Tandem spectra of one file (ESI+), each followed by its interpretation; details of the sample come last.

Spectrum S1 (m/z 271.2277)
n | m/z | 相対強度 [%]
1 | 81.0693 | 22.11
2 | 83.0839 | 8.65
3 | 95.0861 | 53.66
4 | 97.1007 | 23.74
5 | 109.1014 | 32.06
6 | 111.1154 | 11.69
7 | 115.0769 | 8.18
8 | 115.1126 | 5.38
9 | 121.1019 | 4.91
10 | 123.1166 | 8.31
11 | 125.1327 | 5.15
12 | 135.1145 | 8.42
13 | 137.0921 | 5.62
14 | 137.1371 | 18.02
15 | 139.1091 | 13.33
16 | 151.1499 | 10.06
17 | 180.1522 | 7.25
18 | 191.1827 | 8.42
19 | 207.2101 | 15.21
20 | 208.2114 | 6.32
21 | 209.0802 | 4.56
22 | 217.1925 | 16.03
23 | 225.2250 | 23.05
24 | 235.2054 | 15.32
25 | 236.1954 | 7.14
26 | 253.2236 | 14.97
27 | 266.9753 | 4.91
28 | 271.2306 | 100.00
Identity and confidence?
Mass differences fit 2 H2O to 235.2054. Ranked ion formulas (unconfirmed): C16H31O3+ (score 0.77, explains 43%). Assuming C16H31O3+: main product ions: 235.2054 C16H27O+, 207.2101 C15H27+, 125.1327 C9H17+, 123.1166 C9H15+, 121.1019 C9H13+, 115.1126 C7H15O+, 109.1014 C8H13+, 97.1007 C7H13+, 95.0861 C7H11+, 81.0693 C6H9+. Elutes at 4.8 min.

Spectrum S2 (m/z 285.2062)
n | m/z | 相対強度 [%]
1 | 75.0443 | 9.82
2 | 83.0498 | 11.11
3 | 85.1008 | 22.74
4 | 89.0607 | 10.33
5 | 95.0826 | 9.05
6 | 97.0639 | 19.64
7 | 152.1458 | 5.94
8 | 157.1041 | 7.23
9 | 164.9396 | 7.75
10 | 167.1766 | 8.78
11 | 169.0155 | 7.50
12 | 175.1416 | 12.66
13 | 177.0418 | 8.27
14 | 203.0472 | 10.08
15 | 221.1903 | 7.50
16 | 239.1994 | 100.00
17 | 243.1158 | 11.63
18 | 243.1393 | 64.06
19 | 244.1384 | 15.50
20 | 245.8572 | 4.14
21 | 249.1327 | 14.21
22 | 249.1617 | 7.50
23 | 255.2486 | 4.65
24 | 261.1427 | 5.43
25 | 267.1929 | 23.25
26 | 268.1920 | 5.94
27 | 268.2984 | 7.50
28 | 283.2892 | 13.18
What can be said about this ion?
Likely formula C16H28O4 ([M+H]+, ion C16H29O4+). Elutes at 4.6 min.

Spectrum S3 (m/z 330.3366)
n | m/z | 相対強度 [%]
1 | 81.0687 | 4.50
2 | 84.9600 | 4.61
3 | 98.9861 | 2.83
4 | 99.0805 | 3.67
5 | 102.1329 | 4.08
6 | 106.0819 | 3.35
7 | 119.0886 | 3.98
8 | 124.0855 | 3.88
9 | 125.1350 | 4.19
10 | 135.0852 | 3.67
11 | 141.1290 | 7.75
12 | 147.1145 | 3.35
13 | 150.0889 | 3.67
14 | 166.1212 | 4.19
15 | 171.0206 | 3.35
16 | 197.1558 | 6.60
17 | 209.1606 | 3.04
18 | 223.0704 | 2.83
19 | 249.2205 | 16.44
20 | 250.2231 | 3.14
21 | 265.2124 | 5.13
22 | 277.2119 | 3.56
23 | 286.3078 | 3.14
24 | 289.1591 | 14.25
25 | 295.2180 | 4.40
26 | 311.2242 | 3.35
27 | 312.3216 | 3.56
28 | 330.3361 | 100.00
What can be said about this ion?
Tentative composition C20H44NO2+. Elutes at 4.7 min.

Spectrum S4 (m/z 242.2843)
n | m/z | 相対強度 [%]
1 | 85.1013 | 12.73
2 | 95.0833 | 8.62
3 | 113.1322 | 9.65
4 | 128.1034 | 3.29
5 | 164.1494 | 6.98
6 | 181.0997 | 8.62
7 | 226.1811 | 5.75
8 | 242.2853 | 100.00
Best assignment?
Composition C16H36N+; not identified further. Elutes at 4.7 min.

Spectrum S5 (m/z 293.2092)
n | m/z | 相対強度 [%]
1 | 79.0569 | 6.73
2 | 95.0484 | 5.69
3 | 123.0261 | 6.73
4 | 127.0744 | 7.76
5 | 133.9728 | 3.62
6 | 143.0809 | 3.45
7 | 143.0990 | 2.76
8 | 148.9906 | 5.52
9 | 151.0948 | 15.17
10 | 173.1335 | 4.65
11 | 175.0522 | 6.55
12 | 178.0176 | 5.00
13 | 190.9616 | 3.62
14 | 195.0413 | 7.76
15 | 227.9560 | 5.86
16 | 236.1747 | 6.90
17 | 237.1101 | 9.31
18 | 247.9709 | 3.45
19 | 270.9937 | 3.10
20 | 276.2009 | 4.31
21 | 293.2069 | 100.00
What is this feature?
Tentative composition C16H30NaO3+. This ion alone may not settle the call. Elutes at 4.8 min.

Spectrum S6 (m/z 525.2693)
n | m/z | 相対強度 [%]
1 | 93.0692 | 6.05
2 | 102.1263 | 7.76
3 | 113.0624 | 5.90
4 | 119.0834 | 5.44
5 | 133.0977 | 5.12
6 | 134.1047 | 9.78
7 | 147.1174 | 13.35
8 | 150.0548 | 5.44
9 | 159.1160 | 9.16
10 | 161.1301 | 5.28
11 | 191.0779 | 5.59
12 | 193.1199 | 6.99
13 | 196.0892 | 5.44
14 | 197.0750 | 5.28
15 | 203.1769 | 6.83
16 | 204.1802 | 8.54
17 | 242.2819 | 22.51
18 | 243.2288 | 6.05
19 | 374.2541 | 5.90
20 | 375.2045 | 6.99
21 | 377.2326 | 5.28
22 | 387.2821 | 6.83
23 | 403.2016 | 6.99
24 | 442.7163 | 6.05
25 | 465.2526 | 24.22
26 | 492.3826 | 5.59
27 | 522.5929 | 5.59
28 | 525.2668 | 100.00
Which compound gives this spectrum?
Small ions: 147.1174 C11H15+, 93.0692 C7H9+. Elutes at 4.8 min.

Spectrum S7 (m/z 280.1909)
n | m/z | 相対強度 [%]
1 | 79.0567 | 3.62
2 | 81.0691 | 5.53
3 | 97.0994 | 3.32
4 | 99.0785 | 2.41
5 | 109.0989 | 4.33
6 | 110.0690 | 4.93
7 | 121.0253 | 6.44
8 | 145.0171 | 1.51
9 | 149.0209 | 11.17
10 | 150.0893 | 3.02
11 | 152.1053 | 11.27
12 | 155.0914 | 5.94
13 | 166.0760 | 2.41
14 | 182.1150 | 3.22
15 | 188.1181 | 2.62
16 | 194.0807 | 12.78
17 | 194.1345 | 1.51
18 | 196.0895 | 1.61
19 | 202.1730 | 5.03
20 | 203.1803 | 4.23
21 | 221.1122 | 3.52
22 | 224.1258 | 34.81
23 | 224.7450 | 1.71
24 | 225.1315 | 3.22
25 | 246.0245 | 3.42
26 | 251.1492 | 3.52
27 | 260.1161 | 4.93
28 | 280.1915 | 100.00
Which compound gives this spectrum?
Composition C16H26NO3+; not identified further. This scan alone may not settle the call. Elutes at 4.8 min.

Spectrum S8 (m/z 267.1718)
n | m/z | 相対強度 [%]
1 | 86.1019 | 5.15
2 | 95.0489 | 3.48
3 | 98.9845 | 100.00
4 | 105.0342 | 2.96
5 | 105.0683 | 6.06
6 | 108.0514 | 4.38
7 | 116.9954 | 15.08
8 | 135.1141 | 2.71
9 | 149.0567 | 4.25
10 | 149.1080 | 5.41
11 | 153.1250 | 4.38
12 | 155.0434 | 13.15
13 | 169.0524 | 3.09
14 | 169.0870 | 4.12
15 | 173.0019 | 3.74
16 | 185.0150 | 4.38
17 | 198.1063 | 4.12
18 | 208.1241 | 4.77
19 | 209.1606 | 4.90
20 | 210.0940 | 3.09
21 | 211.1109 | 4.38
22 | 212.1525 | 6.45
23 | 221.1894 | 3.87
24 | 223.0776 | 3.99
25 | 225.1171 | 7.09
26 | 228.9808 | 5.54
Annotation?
Tentatively Tributyl phosphate, CCCCOP(=O)(OCCCC)OCCCC (C12H27O4P, [M+H]+). Likely class: Organic phosphoric acids and derivatives. Elutes at 4.7 min.
Peak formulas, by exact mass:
m/z 98.9845 H4O4P+
Ranked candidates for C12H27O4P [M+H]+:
Tributyl phosphate, CCCCOP(=O)(OCCCC)OCCCC 0.57
Triisobutyl phosphate, CC(C)COP(=O)(OCC(C)C)OCC(C)C 0.07
other 0.36

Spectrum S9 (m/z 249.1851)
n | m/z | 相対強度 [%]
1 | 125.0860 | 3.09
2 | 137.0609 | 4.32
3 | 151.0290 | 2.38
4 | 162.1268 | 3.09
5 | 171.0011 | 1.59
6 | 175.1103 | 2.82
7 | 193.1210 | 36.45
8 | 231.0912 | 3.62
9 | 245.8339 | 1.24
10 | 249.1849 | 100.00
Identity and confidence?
Tentatively 3',5'-Bis(tert-butyl)-4'-hydroxyacetophenone, CC(=O)c1cc(C(C)(C)C)c(O)c(C(C)(C)C)c1 (C16H24O2, [M+H]+). This scan alone may not settle the call. Elutes at 4.8 min.
Peak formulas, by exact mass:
m/z 249.1849 C16H25O2+ precursor
m/z 193.1210 C12H17O2+
Ranked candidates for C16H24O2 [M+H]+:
3',5'-Bis(tert-butyl)-4'-hydroxyacetophenone, CC(=O)c1cc(C(C)(C)C)c(O)c(C(C)(C)C)c1 0.62
other 0.38

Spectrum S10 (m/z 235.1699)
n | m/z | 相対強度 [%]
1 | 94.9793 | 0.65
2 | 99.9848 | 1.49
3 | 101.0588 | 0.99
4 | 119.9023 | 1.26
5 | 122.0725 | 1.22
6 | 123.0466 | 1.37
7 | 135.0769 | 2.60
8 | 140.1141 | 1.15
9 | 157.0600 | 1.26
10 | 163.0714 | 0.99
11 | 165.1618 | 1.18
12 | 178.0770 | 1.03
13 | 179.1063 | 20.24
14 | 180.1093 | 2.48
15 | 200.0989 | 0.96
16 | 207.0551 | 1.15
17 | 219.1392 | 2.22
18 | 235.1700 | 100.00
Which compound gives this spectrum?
Likely formula C15H22O2 ([M+H]+, ion C15H23O2+). This scan alone may not settle the call. Elutes at 4.8 min.
Peak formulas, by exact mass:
m/z 235.1700 C15H23O2+ precursor
m/z 219.1392 C14H19O2+
m/z 179.1063 C11H15O2+
m/z 101.0588 C5H9O2+

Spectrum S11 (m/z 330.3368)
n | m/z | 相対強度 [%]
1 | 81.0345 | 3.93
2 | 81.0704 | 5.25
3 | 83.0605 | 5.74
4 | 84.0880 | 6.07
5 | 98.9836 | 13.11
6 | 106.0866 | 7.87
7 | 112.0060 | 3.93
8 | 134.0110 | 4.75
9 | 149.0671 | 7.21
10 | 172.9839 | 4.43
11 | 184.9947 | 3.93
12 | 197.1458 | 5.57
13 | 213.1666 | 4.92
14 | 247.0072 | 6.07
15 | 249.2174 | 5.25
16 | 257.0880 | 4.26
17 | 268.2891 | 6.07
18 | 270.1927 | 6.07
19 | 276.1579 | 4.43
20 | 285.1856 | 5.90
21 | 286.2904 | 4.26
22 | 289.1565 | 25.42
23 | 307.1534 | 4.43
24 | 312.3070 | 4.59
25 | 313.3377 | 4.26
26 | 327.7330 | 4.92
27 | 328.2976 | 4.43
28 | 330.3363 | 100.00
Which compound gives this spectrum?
Tentative composition C20H44NO2+. Elutes at 4.7 min.

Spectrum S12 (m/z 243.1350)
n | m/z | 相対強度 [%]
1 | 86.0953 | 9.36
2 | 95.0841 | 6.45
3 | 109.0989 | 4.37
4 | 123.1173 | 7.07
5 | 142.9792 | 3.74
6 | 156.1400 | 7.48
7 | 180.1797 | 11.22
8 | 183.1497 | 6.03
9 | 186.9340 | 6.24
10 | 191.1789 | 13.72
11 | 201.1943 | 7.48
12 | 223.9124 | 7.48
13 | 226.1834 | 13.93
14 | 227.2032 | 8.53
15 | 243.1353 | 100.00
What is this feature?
Tentative composition C11H19N2O4+. This spectrum alone may not be enough to confirm it. Elutes at 4.5 min.

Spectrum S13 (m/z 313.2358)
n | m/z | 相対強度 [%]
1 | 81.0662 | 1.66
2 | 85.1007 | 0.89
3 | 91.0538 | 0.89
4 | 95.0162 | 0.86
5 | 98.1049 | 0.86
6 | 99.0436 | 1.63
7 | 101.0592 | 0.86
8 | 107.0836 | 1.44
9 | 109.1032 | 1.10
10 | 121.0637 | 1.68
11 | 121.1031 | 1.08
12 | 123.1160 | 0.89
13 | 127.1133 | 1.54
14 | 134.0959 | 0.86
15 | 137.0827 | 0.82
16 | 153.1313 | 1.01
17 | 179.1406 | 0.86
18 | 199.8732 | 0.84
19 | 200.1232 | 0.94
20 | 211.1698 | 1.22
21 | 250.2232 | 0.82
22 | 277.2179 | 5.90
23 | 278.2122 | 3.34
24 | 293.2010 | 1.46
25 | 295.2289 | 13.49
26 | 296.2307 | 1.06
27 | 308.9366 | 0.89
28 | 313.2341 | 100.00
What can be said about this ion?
Small ions: 134.0959 C9H12N+, 91.0538 C7H7+, 85.1007 C6H13+. Elutes at 4.6 min.

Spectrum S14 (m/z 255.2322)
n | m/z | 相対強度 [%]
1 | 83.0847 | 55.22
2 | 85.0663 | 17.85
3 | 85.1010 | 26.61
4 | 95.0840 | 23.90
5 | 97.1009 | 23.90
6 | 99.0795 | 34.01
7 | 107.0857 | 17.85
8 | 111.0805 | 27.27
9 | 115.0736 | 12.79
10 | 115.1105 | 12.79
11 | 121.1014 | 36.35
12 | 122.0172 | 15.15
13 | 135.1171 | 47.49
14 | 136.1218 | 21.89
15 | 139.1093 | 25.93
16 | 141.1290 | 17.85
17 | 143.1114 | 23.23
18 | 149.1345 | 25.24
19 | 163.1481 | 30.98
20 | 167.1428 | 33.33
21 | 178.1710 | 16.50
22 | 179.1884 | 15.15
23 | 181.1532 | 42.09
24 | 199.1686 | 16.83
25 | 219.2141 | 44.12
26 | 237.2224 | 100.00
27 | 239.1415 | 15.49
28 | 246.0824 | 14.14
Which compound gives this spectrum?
Composition C16H31O2+; not identified further. Elutes at 4.7 min.

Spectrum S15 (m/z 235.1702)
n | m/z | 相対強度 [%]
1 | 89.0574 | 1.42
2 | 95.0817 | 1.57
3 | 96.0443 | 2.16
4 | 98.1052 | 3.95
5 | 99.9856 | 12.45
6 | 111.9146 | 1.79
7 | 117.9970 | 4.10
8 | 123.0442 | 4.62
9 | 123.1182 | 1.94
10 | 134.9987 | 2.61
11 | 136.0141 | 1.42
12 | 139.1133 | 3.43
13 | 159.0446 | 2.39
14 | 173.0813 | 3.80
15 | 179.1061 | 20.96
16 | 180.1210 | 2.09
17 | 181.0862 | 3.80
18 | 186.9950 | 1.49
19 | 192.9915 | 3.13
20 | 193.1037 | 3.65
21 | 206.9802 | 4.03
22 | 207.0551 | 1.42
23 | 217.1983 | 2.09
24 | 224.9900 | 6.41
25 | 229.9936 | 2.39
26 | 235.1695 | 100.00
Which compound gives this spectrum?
Tentative composition C15H23O2+. Elutes at 4.8 min.

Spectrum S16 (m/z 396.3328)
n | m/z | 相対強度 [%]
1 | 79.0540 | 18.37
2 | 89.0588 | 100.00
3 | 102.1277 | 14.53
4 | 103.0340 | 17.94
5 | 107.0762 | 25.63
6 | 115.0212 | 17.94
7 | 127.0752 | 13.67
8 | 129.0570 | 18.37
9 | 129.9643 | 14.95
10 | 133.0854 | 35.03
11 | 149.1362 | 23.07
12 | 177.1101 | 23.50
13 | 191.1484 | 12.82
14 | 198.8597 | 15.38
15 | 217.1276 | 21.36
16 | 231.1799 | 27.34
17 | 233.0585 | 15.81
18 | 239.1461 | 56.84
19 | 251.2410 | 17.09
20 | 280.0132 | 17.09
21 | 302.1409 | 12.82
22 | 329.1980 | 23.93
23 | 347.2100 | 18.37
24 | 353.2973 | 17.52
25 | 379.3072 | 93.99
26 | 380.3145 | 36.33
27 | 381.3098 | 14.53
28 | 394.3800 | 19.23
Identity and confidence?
Tentative composition C20H46NO6+. Elutes at 4.7 min.

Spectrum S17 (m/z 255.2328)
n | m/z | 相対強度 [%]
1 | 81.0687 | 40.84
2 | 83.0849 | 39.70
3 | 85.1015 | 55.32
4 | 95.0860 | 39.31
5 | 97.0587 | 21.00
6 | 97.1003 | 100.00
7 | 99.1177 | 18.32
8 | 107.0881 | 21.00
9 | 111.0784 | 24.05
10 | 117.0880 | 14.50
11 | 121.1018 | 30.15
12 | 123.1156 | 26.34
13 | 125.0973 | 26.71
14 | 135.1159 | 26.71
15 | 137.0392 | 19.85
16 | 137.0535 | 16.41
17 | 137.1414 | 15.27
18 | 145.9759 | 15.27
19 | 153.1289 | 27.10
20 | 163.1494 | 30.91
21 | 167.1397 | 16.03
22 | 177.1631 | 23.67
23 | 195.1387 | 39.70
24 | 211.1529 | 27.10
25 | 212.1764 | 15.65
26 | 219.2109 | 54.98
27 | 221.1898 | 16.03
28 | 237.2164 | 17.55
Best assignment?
Likely formula C16H30O2 ([M+H]+, ion C16H31O2+). Elutes at 4.7 min.

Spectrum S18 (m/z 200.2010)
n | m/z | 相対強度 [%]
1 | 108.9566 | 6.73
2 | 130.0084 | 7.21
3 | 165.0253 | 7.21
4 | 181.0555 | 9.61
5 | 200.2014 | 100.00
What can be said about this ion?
Composition C12H26NO+; not identified further. Elutes at 4.6 min.

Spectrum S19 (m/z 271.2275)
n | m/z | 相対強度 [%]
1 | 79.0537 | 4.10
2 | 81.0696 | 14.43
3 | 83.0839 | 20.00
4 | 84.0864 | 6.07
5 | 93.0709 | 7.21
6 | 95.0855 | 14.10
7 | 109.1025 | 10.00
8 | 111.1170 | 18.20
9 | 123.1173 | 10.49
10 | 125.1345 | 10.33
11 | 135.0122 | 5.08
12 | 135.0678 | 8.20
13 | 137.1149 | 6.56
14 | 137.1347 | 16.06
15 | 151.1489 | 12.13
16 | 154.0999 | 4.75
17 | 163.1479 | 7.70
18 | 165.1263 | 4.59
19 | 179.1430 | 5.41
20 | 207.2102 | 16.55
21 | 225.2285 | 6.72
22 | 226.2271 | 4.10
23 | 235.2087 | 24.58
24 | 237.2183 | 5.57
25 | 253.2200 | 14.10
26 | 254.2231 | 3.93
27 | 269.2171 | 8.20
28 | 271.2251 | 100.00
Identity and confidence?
Tentative composition C16H31O3+. Elutes at 4.8 min.

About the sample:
Acquired on: maXis
Sample metadata: method: RP C18 LC-MS/MS positive, maXis qTOF; run type: blank
Project: AMG 500 antibiotics 09222016
